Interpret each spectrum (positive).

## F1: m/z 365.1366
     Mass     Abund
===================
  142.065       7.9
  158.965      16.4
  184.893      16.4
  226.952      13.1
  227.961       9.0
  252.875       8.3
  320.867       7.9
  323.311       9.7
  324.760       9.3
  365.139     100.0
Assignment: Tentative composition C20H22NaO5+. Another ion of the same compound would help confirm this. Retention 9.9 min.

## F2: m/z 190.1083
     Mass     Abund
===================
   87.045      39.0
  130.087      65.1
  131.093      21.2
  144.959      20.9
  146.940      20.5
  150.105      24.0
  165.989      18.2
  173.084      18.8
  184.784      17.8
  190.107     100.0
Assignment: Tentative composition C8H16NO4+. Retention 9.9 min.

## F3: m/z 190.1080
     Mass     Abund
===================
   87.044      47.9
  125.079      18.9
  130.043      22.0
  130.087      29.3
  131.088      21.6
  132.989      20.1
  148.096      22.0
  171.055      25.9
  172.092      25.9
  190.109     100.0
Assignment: Tentative composition C8H16NO4+. Retention 9.9 min.

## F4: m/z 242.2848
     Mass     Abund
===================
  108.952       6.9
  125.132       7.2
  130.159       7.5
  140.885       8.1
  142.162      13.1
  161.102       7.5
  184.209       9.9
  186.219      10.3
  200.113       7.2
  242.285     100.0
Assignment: Tentative composition C16H36N+. Retention 10.0 min.

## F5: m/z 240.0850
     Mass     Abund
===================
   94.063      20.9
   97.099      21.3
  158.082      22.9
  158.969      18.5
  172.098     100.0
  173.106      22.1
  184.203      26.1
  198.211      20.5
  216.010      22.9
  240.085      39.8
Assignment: Tentative composition C9H15NNaO5+. Another ion of the same compound would help confirm this. Retention 9.9 min.
Peaks:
  94.063 = C4H9NNa+
  158.082 = C7H12NO3+ (loss of C2H3NaO2)
  172.098 = C8H14NO3+ (loss of CHNaO2)
  240.085 = precursor

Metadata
Organism: Homo sapiens
MS platform: maXis (Bruker Daltonics maXis series)
Preparation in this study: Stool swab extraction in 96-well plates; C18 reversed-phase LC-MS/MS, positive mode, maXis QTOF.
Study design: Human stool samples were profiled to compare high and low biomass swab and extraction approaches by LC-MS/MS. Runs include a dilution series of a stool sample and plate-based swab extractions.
Material: human stool
Project: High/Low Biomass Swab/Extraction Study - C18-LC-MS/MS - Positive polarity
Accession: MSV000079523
